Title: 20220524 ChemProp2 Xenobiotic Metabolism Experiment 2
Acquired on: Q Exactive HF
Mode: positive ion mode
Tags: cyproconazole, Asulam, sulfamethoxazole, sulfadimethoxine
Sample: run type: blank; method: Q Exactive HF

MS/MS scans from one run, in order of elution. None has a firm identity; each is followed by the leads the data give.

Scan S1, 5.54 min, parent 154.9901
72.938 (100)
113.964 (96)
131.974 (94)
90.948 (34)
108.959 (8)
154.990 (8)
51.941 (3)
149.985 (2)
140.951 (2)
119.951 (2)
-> Likely inorganic or metal-containing ion.

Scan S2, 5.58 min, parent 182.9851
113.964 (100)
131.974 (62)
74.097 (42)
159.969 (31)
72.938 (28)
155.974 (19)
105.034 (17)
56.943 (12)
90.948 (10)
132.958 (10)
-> Likely inorganic or metal-containing ion.

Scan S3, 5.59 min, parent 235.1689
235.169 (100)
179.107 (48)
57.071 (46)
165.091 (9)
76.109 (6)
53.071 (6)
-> [M+H]+ of C15H22O2; a weak lead is 3,5-Ditert-butyl-4-hydroxybenzaldehyde, CC(C)(C)c1cc(C=O)cc(C(C)(C)C)c1O or something close to it.
Candidates for C15H22O2 [M+H]+, with the chance of each: 3,5-Ditert-butyl-4-hydroxybenzaldehyde, CC(C)(C)c1cc(C=O)cc(C(C)(C)C)c1O (0.41) | 3,5-Di-tert-butylsalicylaldehyde, CC(C)(C)c1cc(C=O)c(O)c(C(C)(C)C)c1 (0.10) | not listed (0.49)
Fragment ions: m/z 235.169 C15H23O2+ precursor | m/z 179.107 C11H15O2+ loss of C4H8 | m/z 165.091 C10H13O2+ loss of C5H10 | m/z 57.071 C4H9+

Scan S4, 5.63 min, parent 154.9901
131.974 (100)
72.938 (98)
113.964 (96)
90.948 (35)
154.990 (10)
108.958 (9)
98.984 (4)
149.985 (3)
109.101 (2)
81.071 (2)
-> Likely inorganic or metal-containing ion.

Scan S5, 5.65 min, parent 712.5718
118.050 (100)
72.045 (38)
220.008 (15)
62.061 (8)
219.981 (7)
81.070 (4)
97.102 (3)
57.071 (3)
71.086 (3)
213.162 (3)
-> Fragments with one fitting formula: 118.050 C4H8NO3+, 72.045 C3H6NO+, 62.061 C2H8NO+.

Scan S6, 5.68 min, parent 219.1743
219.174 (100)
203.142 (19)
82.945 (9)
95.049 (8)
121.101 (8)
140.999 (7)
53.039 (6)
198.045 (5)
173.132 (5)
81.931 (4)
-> Ion C15H23O+, likely [M+H]+ of C15H22O; structure open.
Candidates, with the chance of each: Turmerone, CC(C)=CC(=O)CC(C)C1=CCC(C)=CC1 as [M+H]+ (0.35) | 3-Hydroxybisabola-1,10-dien-9-one, CC(C)=CC(=O)CC(C)C1C=CC(C)(O)CC1 as [M+H-H2O]+ (0.04) | 5-(2,6,6-trimethylcyclohex-2-en-1-yl)cyclohex-2-en-1-one, CC1=CCCC(C)(C)C1C1CC=CC(=O)C1 as [M+H]+ (0.03) | not listed (0.58)
Fragment ions: m/z 219.174 C15H23O+ precursor | m/z 203.142 C14H19O+ loss of CH4 | m/z 121.101 C9H13+ loss of C6H10O | m/z 95.049 C6H7O+ | m/z 53.039 C4H5+

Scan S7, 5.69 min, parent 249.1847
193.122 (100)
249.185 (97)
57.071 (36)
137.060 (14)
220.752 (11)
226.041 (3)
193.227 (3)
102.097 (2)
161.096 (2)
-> Likely 3',5'-Bis(tert-butyl)-4'-hydroxyacetophenone, CC(=O)c1cc(C(C)(C)C)c(O)c(C(C)(C)C)c1 (C16H24O2, [M+H]+).
Candidates for C16H24O2 [M+H]+, with the chance of each: 3',5'-Bis(tert-butyl)-4'-hydroxyacetophenone, CC(=O)c1cc(C(C)(C)C)c(O)c(C(C)(C)C)c1 (0.76) | 1-(3,5-ditert-butyl-2-hydroxyphenyl)ethanone, CC(=O)c1cc(C(C)(C)C)cc(C(C)(C)C)c1O (0.03) | 7-tert-butyl-2,2,8-trimethyl-3,4-dihydrochromen-6-ol, Cc1c2c(cc(O)c1C(C)(C)C)CCC(C)(C)O2 (0.03) | not listed (0.18)
Fragment ions: m/z 249.185 C16H25O2+ precursor | m/z 193.122 C12H17O2+ (piece *c1cc(C(C)=O)cc(C(C)(C)C)c1O) | m/z 137.060 C8H9O2+ | m/z 57.071 C4H9+ (piece *C(C)(C)C)

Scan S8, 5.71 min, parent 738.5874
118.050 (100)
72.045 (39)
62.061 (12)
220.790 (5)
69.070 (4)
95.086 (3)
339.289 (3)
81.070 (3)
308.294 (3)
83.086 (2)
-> Candidate ion formulas, none certain: C43H80NO8+ (score 0.83, explains 79%). Top candidate: [M+H]+ of C43H79NO8. If C43H80NO8+: fragment formulas: 118.050 C4H8NO3+, 72.045 C3H6NO+, 69.070 C5H9+, 62.061 C2H8NO+.

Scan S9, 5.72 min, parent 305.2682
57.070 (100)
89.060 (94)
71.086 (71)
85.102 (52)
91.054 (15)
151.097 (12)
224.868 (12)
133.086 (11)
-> [M+H]+ of C17H36O4; a weak lead is 2-[2-(2-undecoxyethoxy)ethoxy]ethanol, CCCCCCCCCCCOCCOCCOCCO or something close to it. Likely class: Organooxygen compounds.
Candidates for C17H36O4 [M+H]+, with the chance of each: 2-[2-(2-undecoxyethoxy)ethoxy]ethanol, CCCCCCCCCCCOCCOCCOCCO (0.70) | 2-[2-[2-(2-methyldecoxy)ethoxy]ethoxy]ethanol, CCCCCCCCC(C)COCCOCCOCCO (0.04) | not listed (0.26)
Fragment ions: m/z 151.097 C6H15O4+ | m/z 91.054 C7H7+ | m/z 85.102 C6H13+ | m/z 71.086 C5H11+ | m/z 57.070 C4H9+

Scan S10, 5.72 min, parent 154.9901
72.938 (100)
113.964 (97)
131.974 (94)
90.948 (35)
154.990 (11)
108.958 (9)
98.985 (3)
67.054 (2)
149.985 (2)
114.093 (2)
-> Likely inorganic or metal-containing ion.

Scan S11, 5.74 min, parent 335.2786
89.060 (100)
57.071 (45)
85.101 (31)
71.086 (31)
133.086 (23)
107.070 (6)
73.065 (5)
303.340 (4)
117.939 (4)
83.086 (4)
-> [M+H]+ of C18H38O5; a weak lead is 2-[2-[2-(2-decoxyethoxy)ethoxy]ethoxy]ethanol, CCCCCCCCCCOCCOCCOCCOCCO or something close to it.
Candidates for C18H38O5 [M+H]+, with the chance of each: 2-[2-[2-(2-decoxyethoxy)ethoxy]ethoxy]ethanol, CCCCCCCCCCOCCOCCOCCOCCO (0.69) | not listed (0.31)
Fragment ions: m/z 107.070 C4H11O3+ | m/z 85.101 C6H13+ | m/z 73.065 C4H9O+ | m/z 71.086 C5H11+ | m/z 57.071 C4H9+

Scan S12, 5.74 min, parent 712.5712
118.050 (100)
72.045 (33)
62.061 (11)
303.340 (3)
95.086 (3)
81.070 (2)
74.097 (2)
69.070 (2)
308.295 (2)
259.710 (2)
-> Candidate ion formulas, none certain: C41H78NO8+ (score 0.89, explains 86%). Top candidate: [M+H]+ of C41H77NO8. If C41H78NO8+: assigned ions: 118.050 C4H8NO3+, 72.045 C3H6NO+, 62.061 C2H8NO+.

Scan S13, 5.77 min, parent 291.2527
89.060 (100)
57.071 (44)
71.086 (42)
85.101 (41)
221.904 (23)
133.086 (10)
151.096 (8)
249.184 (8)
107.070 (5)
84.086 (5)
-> [M+H]+ of C16H34O4; a weak lead is 2-[2-(2-decoxyethoxy)ethoxy]ethanol, CCCCCCCCCCOCCOCCOCCO or something close to it. Likely class: Organooxygen compounds.
Candidates for C16H34O4 [M+H]+, with the chance of each: 2-[2-(2-decoxyethoxy)ethoxy]ethanol, CCCCCCCCCCOCCOCCOCCO (0.53) | 2-[2-(2-decan-2-yloxyethoxy)ethoxy]ethanol, CCCCCCCCC(C)OCCOCCOCCO (0.04) | not listed (0.43)
Fragment ions: m/z 151.096 C6H15O4+ | m/z 107.070 C4H11O3+ | m/z 85.101 C6H13+ | m/z 71.086 C5H11+ | m/z 57.071 C4H9+

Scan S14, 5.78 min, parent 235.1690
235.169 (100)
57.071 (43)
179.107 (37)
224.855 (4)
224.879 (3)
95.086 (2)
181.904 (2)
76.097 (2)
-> Likely 3,5-Ditert-butyl-4-hydroxybenzaldehyde, CC(C)(C)c1cc(C=O)cc(C(C)(C)C)c1O (C15H22O2, [M+H]+).
Candidates for C15H22O2 [M+H]+, with the chance of each: 3,5-Ditert-butyl-4-hydroxybenzaldehyde, CC(C)(C)c1cc(C=O)cc(C(C)(C)C)c1O (0.87) | 3,5-Di-tert-butylsalicylaldehyde, CC(C)(C)c1cc(C=O)c(O)c(C(C)(C)C)c1 (0.06) | not listed (0.07)
Fragment ions: m/z 235.169 C15H23O2+ precursor | m/z 179.107 C11H15O2+ (piece *c1cc(C=O)cc(C(C)(C)C)c1O) | m/z 95.086 C7H11+ | m/z 57.071 C4H9+ (piece *C(C)(C)C)

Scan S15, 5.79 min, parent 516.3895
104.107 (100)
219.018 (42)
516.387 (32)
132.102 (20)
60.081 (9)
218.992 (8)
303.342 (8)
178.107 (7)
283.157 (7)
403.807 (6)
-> [M+H]+ of C28H53NO7; probably LDGCC 18:1, CCCCCCCCC=CCCCCCCCC(=O)OCC(O)COC(OCC[N+](C)(C)C)C(=O)[O-] or a near isomer.
Candidates for C28H53NO7 [M+H]+, with the chance of each: LDGCC 18:1, CCCCCCCCC=CCCCCCCCC(=O)OCC(O)COC(OCC[N+](C)(C)C)C(=O)[O-] (0.38) | not listed (0.62)
Fragment ions: m/z 516.387 C28H54NO7+ precursor | m/z 178.107 C7H16NO4+ | m/z 132.102 C6H14NO2+ | m/z 104.107 C5H14NO+ | m/z 60.081 C3H10N+

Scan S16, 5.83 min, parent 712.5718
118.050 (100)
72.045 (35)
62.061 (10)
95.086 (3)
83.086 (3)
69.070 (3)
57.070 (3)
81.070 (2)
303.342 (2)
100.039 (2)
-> Candidate ion formulas, none certain: C41H78NO8+ (score 0.84, explains 80%). Top candidate: [M+H]+ of C41H77NO8. If C41H78NO8+: fragment formulas: 118.050 C4H8NO3+, 72.045 C3H6NO+, 62.061 C2H8NO+.

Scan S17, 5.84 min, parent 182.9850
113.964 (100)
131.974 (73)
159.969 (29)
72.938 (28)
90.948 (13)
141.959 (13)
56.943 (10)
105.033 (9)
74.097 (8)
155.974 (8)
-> Likely inorganic or metal-containing ion.

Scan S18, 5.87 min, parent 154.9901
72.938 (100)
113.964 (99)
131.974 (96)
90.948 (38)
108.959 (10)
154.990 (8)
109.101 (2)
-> Likely inorganic or metal-containing ion.

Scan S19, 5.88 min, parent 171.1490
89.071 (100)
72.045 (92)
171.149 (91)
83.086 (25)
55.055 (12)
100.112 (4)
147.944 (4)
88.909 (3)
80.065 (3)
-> Ion C9H19N2O+, likely [M+H]+ of C9H18N2O; structure open.
Candidates for C9H18N2O [M+H]+, with the chance of each: 3-Cyclohexyl-1,1-dimethylurea, CN(C)C(=O)NC1CCCCC1 (0.28) | not listed (0.72)
Fragment ions: m/z 171.149 C9H19N2O+ precursor | m/z 100.112 C6H14N+ loss of C3H5NO | m/z 89.071 C3H9N2O+ loss of C6H10 | m/z 83.086 C6H11+ loss of C3H8N2O | m/z 72.045 C3H6NO+ loss of C6H13N | m/z 55.055 C4H7+

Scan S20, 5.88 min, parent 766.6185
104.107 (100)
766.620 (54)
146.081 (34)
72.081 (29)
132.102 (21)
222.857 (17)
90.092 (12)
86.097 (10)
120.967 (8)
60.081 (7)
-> Ion C45H84NO8+, likely [M+H]+ of C45H83NO8; structure open.
Fragment ions: m/z 766.620 C45H84NO8+ precursor | m/z 146.081 C6H12NO3+ | m/z 132.102 C6H14NO2+ | m/z 104.107 C5H14NO+ | m/z 90.092 C4H12NO+ | m/z 86.097 C5H12N+ | m/z 72.081 C4H10N+ | m/z 60.081 C3H10N+

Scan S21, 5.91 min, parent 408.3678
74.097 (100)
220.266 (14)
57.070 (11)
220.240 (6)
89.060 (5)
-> Tentative composition C22H50NO5+. The call may need more than this one scan.
Fragment ions: m/z 57.070 C4H9+

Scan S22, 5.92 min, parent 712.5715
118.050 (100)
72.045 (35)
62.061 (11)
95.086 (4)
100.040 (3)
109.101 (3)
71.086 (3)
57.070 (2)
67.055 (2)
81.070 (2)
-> Candidate ion formulas, none certain: C41H78NO8+ (score 0.83, explains 80%). Top candidate: [M+H]+ of C41H77NO8. If C41H78NO8+: fragments: 118.050 C4H8NO3+, 72.045 C3H6NO+, 62.061 C2H8NO+.

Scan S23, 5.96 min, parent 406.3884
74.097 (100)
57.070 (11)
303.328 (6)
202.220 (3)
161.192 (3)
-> Fragments with one fitting formula: 74.097 C4H12N+, 57.070 C4H9+.

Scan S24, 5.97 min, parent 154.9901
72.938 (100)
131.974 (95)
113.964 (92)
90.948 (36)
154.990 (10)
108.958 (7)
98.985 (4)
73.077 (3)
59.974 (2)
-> Likely inorganic or metal-containing ion.

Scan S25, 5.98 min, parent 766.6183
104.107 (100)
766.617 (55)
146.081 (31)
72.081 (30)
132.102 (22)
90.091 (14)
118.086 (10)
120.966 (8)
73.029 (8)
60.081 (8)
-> Ion C45H84NO8+, likely [M+H]+ of C45H83NO8; structure open.
Fragment ions: m/z 766.617 C45H84NO8+ precursor | m/z 146.081 C6H12NO3+ | m/z 132.102 C6H14NO2+ | m/z 118.086 C5H12NO2+ | m/z 104.107 C5H14NO+ | m/z 90.091 C4H12NO+ | m/z 73.029 C3H5O2+ | m/z 72.081 C4H10N+ | m/z 60.081 C3H10N+

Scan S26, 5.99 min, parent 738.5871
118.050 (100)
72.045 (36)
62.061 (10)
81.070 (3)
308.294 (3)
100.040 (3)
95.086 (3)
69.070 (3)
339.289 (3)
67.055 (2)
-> Candidate ion formulas, none certain: C43H80NO8+ (score 0.88, explains 97%). Top candidate: [M+H]+ of C43H79NO8. If C43H80NO8+: fragment formulas: 118.050 C4H8NO3+, 72.045 C3H6NO+, 62.061 C2H8NO+.

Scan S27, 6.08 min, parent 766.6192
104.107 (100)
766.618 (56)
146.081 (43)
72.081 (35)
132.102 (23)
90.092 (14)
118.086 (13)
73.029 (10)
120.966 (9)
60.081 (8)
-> Ion C45H84NO8+, likely [M+H]+ of C45H83NO8; structure open.
Fragment ions: m/z 766.618 C45H84NO8+ precursor | m/z 146.081 C6H12NO3+ | m/z 132.102 C6H14NO2+ | m/z 118.086 C5H12NO2+ | m/z 104.107 C5H14NO+ | m/z 90.092 C4H12NO+ | m/z 73.029 C3H5O2+ | m/z 72.081 C4H10N+ | m/z 60.081 C3H10N+

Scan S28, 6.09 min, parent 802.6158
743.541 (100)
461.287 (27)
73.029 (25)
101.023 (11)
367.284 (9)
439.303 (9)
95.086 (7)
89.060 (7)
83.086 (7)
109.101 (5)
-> The ion is C46H85NNaO8+. Another ion of the same compound would help confirm this.

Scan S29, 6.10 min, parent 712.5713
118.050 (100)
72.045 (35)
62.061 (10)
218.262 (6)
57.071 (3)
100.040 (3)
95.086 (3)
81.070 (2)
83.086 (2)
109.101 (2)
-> Candidate ion formulas, none certain: C41H78NO8+ (score 0.85, explains 82%). Top candidate: [M+H]+ of C41H77NO8. If C41H78NO8+: peaks explained: 118.050 C4H8NO3+, 72.045 C3H6NO+, 62.061 C2H8NO+.

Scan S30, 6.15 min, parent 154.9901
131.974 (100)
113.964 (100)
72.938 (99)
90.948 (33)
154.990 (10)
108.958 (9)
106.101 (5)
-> Likely inorganic or metal-containing ion.

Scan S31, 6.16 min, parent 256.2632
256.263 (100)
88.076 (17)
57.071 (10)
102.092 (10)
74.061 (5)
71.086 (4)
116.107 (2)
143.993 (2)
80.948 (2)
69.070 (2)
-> [M+H]+ of C16H33NO; probably Palmitamide, CCCCCCCCCCCCCCCC(N)=O or a near isomer.
Candidates for C16H33NO [M+H]+, with the chance of each: Palmitamide, CCCCCCCCCCCCCCCC(N)=O (0.87) | not listed (0.13)
Fragment ions: m/z 256.263 C16H34NO+ precursor | m/z 116.107 C6H14NO+ | m/z 102.092 C5H12NO+ | m/z 88.076 C4H10NO+ | m/z 74.061 C3H8NO+ | m/z 71.086 C5H11+ | m/z 69.070 C5H9+ | m/z 57.071 C4H9+

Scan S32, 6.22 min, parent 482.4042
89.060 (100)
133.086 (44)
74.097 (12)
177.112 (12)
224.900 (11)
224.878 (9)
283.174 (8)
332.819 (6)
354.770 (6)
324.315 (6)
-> Ion C25H56NO7+, likely [M+NH4]+ of C25H52O7; structure open. Likely class: Organooxygen compounds.
Candidates for C25H52O7 [M+NH4]+, with the chance of each: CCCCCCCCCCCCCOCCOCCOCCOCCOCCOCCO (0.28) | CCCCCCCCCCCC(C)OCCOCCOCCOCCOCCOCCO (in silico) (0.06) | not listed (0.66)

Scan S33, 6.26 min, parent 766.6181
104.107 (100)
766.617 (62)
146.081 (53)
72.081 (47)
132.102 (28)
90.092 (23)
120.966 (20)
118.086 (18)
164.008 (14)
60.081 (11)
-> Ion C45H84NO8+, likely [M+H]+ of C45H83NO8; structure open.
Fragment ions: m/z 766.617 C45H84NO8+ precursor | m/z 146.081 C6H12NO3+ | m/z 132.102 C6H14NO2+ | m/z 118.086 C5H12NO2+ | m/z 104.107 C5H14NO+ | m/z 90.092 C4H12NO+ | m/z 72.081 C4H10N+ | m/z 60.081 C3H10N+

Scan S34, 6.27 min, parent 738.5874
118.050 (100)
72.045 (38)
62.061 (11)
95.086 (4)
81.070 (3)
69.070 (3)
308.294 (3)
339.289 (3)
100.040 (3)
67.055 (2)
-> Candidate ion formulas, none certain: C43H80NO8+ (score 0.89, explains 95%). Top candidate: [M+H]+ of C43H79NO8. If C43H80NO8+: assigned ions: 118.050 C4H8NO3+, 72.045 C3H6NO+, 62.061 C2H8NO+.
